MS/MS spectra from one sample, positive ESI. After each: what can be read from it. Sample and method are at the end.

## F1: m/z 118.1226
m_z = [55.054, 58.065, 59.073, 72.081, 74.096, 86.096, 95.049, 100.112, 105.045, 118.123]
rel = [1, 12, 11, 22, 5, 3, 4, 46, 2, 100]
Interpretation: [M+H]+ of C6H15NO; best candidate, uncertain: N,N-Diethylethanolamine, CCN(CC)CCO. Class: Organonitrogen compounds. Confidence 0.60. Observed at 8.5 min.
Chance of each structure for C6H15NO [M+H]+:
60% N,N-Diethylethanolamine, CCN(CC)CCO
40% something else
Peak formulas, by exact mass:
58.065 = C3H8N+
72.081 = C4H10N+
74.096 = C4H12N+
86.096 = C5H12N+
100.112 = C6H14N+
118.123 = precursor

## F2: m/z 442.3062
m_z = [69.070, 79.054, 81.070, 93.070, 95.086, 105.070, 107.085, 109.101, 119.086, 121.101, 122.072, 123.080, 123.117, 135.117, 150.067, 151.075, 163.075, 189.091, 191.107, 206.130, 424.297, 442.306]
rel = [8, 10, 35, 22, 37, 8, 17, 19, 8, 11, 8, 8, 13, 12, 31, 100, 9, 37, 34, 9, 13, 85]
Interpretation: By mass alone: 135.117 C10H15+, 123.117 C9H15+, 123.080 C8H11O+, 119.086 C9H11+, 109.101 C8H13+, 107.085 C8H11+, 105.070 C8H9+, 95.086 C7H11+, 93.070 C7H9+, 81.070 C6H9+, 79.054 C6H7+, 69.070 C5H9+. No confident formula. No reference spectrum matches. Observed at 8.2 min.

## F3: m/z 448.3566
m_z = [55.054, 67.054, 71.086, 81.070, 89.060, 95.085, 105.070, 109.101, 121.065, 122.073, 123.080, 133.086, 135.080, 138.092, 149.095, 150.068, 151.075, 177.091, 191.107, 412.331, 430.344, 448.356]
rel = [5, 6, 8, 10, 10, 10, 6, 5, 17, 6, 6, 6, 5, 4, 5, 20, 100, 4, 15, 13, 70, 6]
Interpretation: By mass alone: 133.086 C6H13O3+, 123.080 C8H11O+, 121.065 C8H9O+, 105.070 C8H9+, 95.085 C7H11+, 89.060 C4H9O2+, 81.070 C6H9+, 71.086 C5H11+, 67.054 C5H7+. No confident formula. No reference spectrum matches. Observed at 8.3 min.

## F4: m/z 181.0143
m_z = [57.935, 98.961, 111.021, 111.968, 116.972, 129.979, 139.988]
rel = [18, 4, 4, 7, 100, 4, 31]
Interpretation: Likely inorganic or metal-containing ion. Confidence 0.80. Observed at 8.5 min.

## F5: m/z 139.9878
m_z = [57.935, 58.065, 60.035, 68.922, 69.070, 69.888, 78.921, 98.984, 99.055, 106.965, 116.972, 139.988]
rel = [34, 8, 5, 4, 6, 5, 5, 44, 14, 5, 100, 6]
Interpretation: Likely inorganic or metal-containing ion. A better scan would help confirm this. Confidence 0.78. Observed at 8.2 min.

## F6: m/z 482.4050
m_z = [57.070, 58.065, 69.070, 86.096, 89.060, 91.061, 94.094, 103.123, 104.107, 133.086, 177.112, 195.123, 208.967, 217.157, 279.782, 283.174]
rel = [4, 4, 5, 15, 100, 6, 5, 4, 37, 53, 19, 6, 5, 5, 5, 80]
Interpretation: Ion formula probably C25H56NO7+. Confidence 0.76. Observed at 8.4 min.
Peak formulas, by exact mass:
57.070 = C4H9+
69.070 = C5H9+
195.123 = C8H19O5+
283.174 = C12H27O7+

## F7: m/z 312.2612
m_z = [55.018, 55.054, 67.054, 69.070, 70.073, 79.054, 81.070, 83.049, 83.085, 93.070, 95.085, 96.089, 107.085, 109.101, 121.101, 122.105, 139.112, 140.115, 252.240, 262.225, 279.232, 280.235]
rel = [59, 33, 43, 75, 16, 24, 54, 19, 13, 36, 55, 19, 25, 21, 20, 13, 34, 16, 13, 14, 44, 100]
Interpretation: The ion is C19H35O3+. The selected precursor is its M+1 isotope peak. Confidence 0.93. Observed at 8.4 min.

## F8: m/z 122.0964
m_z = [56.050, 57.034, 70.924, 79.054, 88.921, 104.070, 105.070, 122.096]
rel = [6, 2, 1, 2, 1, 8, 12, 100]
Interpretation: [M+H]+ of C8H11N; best candidate, uncertain: Phenethylamine, NCCc1ccccc1. Confidence 0.50. Observed at 8.6 min.
Chance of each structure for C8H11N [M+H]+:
50% Phenethylamine, NCCc1ccccc1
50% something else
Peak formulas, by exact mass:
56.050 = C3H6N+
79.054 = C6H7+
105.070 = C8H9+
122.096 = precursor

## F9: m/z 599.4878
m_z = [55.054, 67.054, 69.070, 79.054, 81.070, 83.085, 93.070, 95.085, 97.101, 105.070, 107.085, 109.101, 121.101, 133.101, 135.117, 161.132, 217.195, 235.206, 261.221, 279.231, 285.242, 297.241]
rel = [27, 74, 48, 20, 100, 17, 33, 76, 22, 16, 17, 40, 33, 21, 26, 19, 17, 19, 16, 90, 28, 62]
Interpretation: Ion formula probably C35H67O7+. Observed at 8.4 min.
Peak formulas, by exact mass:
55.054 = C4H7+
67.054 = C5H7+
69.070 = C5H9+
79.054 = C6H7+
81.070 = C6H9+
83.085 = C6H11+
93.070 = C7H9+
95.085 = C7H11+
97.101 = C7H13+
105.070 = C8H9+
107.085 = C8H11+
109.101 = C8H13+
133.101 = C10H13+
135.117 = C10H15+
161.132 = C12H17+
217.195 = C16H25+
235.206 = C16H27O+
261.221 = C18H29O+
279.231 = C18H31O2+
285.242 = C17H33O3+
297.241 = C18H33O3+

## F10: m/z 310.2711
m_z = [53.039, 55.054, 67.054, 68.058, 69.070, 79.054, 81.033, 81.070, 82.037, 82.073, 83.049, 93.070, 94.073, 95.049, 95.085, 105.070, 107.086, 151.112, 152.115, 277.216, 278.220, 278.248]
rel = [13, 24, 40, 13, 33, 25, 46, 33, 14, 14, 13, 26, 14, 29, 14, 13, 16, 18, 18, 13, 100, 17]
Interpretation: By mass alone: 107.086 C8H11+, 105.070 C8H9+, 95.085 C7H11+, 95.049 C6H7O+, 93.070 C7H9+, 83.049 C5H7O+, 81.070 C6H9+, 81.033 C5H5O+, 79.054 C6H7+, 69.070 C5H9+, 67.054 C5H7+, 55.054 C4H7+, 53.039 C4H5+. No confident formula. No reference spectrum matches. Observed at 8.2 min.

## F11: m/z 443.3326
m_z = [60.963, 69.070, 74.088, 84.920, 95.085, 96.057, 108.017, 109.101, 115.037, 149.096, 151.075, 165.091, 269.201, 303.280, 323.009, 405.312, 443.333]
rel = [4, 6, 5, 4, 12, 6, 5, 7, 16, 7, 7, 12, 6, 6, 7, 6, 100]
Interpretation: Ion formula probably C23H48NaO6+. This ion alone may not settle the call. Confidence 0.72. Observed at 8.4 min.
Peak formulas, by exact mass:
69.070 = C5H9+
95.085 = C7H11+
109.101 = C8H13+
115.037 = C3H8NaO3+
149.096 = C10H13O+
151.075 = C9H11O2+
165.091 = C10H13O2+
443.333 = precursor

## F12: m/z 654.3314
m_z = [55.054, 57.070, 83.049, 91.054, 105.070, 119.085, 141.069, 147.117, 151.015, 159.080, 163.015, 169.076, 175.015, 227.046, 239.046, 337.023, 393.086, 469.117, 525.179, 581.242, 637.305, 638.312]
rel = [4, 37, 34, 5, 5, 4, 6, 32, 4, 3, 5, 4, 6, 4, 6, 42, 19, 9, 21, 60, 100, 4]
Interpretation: [M+NH4]+ of C33H50O8P2; best candidate, uncertain: CC(C)(C)c1ccc(OP2(=O)OCC3(CO2)COP(=O)(Oc2ccc(C(C)(C)C)cc2C(C)(C)C)OC3)c(C(C)(C)C)c1. Confidence 0.51. Observed at 8.5 min.
Chance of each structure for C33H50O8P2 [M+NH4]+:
51% CC(C)(C)c1ccc(OP2(=O)OCC3(CO2)COP(=O)(Oc2ccc(C(C)(C)C)cc2C(C)(C)C)OC3)c(C(C)(C)C)c1
49% something else
Peak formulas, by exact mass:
57.070 = C4H9+
83.049 = C5H7O+
91.054 = C7H7+
105.070 = C8H9+
141.069 = C11H9+
147.117 = C11H15+
151.015 = C4H8O4P+
163.015 = C5H8O4P+
175.015 = C6H8O4P+
227.046 = C10H12O4P+
239.046 = C11H12O4P+
337.023 = C11H15O8P2+
393.086 = C15H23O8P2+
469.117 = C21H27O8P2+
525.179 = C25H35O8P2+
581.242 = C29H43O8P2+
637.305 = C33H51O8P2+

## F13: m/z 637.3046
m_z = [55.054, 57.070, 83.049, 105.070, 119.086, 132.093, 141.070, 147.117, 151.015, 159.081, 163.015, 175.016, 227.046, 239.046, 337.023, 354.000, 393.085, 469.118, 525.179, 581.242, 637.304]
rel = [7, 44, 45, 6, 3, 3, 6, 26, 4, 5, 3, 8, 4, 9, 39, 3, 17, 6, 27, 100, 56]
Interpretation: Ion formula probably C33H51O8P2+. Confidence 0.66. Observed at 8.5 min.
Chance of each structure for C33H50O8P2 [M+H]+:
49% CC(C)(C)c1ccc(OP2(=O)OCC3(CO2)COP(=O)(Oc2ccc(C(C)(C)C)cc2C(C)(C)C)OC3)c(C(C)(C)C)c1
51% something else
Peak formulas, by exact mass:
55.054 = C4H7+
57.070 = C4H9+
83.049 = C5H7O+
105.070 = C8H9+
141.070 = C11H9+
147.117 = C11H15+
151.015 = C4H8O4P+
159.081 = C11H11O+
175.016 = C6H8O4P+
239.046 = C11H12O4P+
337.023 = C11H15O8P2+
393.085 = C15H23O8P2+
469.118 = C21H27O8P2+
525.179 = C25H35O8P2+
581.242 = C29H43O8P2+
637.304 = precursor

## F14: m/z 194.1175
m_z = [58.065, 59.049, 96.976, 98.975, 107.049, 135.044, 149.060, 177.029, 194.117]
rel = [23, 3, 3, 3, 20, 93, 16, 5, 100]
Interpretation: [M]+ of C11H16NO2; best candidate, uncertain: (4-carboxyphenyl)methyl-trimethylazanium, C[N+](C)(C)Cc1ccc(C(=O)O)cc1. Confidence 0.56. Observed at 8.5 min.
Chance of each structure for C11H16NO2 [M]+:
56% (4-carboxyphenyl)methyl-trimethylazanium, C[N+](C)(C)Cc1ccc(C(=O)O)cc1
6% (3-carboxyphenyl)methyl-trimethylazanium, C[N+](C)(C)Cc1cccc(C(=O)O)c1
38% something else
Peak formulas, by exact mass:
58.065 = C3H8N+
107.049 = C7H7O+
135.044 = C8H7O2+
149.060 = C9H9O2+
194.117 = precursor

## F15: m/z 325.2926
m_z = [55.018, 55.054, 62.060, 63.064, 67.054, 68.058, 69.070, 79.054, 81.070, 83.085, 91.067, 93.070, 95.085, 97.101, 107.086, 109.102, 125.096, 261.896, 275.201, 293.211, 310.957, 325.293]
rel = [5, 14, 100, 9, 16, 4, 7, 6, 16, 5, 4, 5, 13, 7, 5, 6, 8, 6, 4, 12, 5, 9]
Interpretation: Likely the lipid NAE 18:2 (C20H37NO2, [M+H]+). The selected precursor is its M+1 isotope peak. Confidence 0.89. Observed at 8.4 min.

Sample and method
Species: Mus musculus
Mass spectrometer: Q Exactive
Sample metadata: genotype: Baat knockout; extract: 70% methanol; material: feces
Title: BAAT knockout mouse metabolome
MassIVE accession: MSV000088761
